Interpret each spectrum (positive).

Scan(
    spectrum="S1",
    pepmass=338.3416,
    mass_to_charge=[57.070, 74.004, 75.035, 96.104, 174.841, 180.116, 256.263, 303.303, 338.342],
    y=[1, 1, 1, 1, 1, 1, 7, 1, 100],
    label=["C4H9+", "", "", "", "", "", "C16H34NO+ (C6H10 lost)", "", "C22H44NO+ (precursor)"]
)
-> Tentative composition C22H44NO+. RT = 22.0 min Energy setting: 21.
Chance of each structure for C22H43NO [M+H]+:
  N-cyclohexylhexadecanamide, CCCCCCCCCCCCCCCC(=O)NC1CCCCC1 (0.42)
  not listed (0.58)

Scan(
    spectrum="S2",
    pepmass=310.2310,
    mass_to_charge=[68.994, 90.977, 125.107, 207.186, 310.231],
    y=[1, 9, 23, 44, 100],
    label=["", "", "C7H13N2+", "C13H23N2+", "C17H32N3S+ (precursor)"]
)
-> Tentative composition C17H32N3S+. RT = 22.0 min Energy setting: 21.
Chance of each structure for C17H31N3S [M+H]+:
  N,N'-dicyclohexylthiomorpholine-4-carboximidamide, C1CCC(N=C(NC2CCCCC2)N2CCSCC2)CC1 (0.46)
  not listed (0.54)

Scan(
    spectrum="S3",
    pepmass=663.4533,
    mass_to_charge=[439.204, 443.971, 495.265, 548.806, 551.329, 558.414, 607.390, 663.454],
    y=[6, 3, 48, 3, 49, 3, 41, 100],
    label=["C26H32O4P+", "", "C30H40O4P+", "", "C34H48O4P+", "", "C38H56O4P+ (C4H8 lost)", "C42H64O4P+ (precursor)"]
)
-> [M+H]+ of C42H63O4P; probably Tris(2,4-di-tert-butylphenyl)phosphate, CC(C)(C)c1ccc(OP(=O)(Oc2ccc(C(C)(C)C)cc2C(C)(C)C)Oc2ccc(C(C)(C)C)cc2C(C)(C)C)c(C(C)(C)C)c1 or a near isomer. RT = 22.1 min Energy setting: 21.
Chance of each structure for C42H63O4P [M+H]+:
  Tris(2,4-di-tert-butylphenyl)phosphate, CC(C)(C)c1ccc(OP(=O)(Oc2ccc(C(C)(C)C)cc2C(C)(C)C)Oc2ccc(C(C)(C)C)cc2C(C)(C)C)c(C(C)(C)C)c1 (0.40)
  tris(3,5-ditert-butylphenyl) phosphate, CC(C)(C)c1cc(OP(=O)(Oc2cc(C(C)(C)C)cc(C(C)(C)C)c2)Oc2cc(C(C)(C)C)cc(C(C)(C)C)c2)cc(C(C)(C)C)c1 (0.04)
  not listed (0.56)

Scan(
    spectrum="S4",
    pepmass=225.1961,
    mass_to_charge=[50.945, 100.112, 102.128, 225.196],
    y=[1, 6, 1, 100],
    label=["", "C6H14N+", "C6H16N+", "C13H25N2O+ (precursor)"]
)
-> C13H25N2O+; most likely C13H24N2O as [M+H]+. No structure assigned. RT = 22.0 min Energy setting: 21.
Chance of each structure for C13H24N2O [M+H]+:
  Dicyclohexylurea, O=C(NC1CCCCC1)NC1CCCCC1 (0.36)
  not listed (0.64)

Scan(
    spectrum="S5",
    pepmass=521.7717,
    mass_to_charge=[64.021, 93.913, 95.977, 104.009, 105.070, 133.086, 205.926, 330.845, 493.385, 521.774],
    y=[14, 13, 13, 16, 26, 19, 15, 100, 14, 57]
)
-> No annotation. RT = 22.0 min Energy setting: 21.

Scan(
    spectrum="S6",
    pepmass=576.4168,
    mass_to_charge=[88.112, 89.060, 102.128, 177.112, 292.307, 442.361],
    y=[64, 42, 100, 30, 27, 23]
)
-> Formula candidates: C34H59NO4P+ (score 0.16, explains 87%). RT = 22.0 min Energy setting: 21.

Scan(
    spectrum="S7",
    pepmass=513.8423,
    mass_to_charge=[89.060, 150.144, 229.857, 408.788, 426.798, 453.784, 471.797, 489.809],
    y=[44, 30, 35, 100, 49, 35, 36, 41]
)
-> Reads as inorganic or metal-containing ion. RT = 22.0 min Energy setting: 21.

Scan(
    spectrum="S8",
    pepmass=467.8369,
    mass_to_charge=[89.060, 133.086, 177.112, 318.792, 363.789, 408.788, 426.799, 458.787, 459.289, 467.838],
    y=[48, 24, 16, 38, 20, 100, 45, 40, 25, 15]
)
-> Reads as inorganic or metal-containing ion. The spectrum may be mixed. RT = 22.0 min Energy setting: 21.

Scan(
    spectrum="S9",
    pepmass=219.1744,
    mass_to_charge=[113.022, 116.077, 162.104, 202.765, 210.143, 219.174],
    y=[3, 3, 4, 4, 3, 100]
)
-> Tentative composition C15H23O+. RT = 22.0 min Energy setting: 21.

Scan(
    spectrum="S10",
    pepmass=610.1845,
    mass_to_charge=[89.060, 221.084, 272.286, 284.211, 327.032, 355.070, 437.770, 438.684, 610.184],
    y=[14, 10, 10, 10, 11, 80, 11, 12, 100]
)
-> Reads as siloxane background ion. A better scan would help confirm this. RT = 22.1 min Energy setting: 21.

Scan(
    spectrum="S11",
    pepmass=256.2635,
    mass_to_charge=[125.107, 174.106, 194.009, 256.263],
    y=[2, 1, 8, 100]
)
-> Tentative composition C16H34NO+. Possibly formed in the source. The spectrum may be mixed. RT = 22.0 min Energy setting: 21.

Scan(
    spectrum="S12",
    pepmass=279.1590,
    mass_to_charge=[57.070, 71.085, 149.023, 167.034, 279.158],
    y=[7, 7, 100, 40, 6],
    label=["C4H9+", "C5H11+", "C8H5O3+", "C8H7O4+", "C16H23O4+ (precursor)"]
)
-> [M+H]+ of C16H22O4; best candidate, uncertain: MEHP, CCCCC(CC)COC(=O)c1ccccc1C(=O)O. RT = 22.0 min Energy setting: 21.
Chance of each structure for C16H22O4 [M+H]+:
  MEHP, CCCCC(CC)COC(=O)c1ccccc1C(=O)O (0.67)
  Octyl hydrogen phthalate, CCCCCCCCOC(=O)c1ccccc1C(=O)O (0.04)
  not listed (0.29)

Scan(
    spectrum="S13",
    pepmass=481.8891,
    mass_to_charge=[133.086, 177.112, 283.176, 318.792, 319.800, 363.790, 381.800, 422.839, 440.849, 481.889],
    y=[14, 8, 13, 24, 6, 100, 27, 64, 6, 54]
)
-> Reads as inorganic or metal-containing ion. RT = 22.0 min Energy setting: 21.

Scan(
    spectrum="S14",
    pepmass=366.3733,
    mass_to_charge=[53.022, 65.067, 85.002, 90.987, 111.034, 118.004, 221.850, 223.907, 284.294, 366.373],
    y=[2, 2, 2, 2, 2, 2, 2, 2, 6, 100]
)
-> Tentative composition C24H48NO+. A better scan would help confirm this. RT = 22.0 min Energy setting: 21.

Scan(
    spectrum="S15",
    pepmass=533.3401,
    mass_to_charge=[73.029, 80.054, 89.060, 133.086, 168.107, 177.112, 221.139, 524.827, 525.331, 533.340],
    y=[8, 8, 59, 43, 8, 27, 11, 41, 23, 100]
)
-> No confident match or formula. RT = 22.0 min Energy setting: 21.

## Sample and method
Organism or sample type: Homo sapiens; human cytomegalovirus
Mass spectrometer: Thermo Orbitrap Exploris 240
Study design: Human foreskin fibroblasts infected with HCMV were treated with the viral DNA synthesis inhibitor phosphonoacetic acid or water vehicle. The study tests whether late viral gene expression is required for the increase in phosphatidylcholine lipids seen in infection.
Method: positive mode, reversed phase C18
Material: cultured primary fibroblast cells
Strain: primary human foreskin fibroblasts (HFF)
Treatment: HCMV infection with vehicle (water)
Time: 72 hours post infection
Data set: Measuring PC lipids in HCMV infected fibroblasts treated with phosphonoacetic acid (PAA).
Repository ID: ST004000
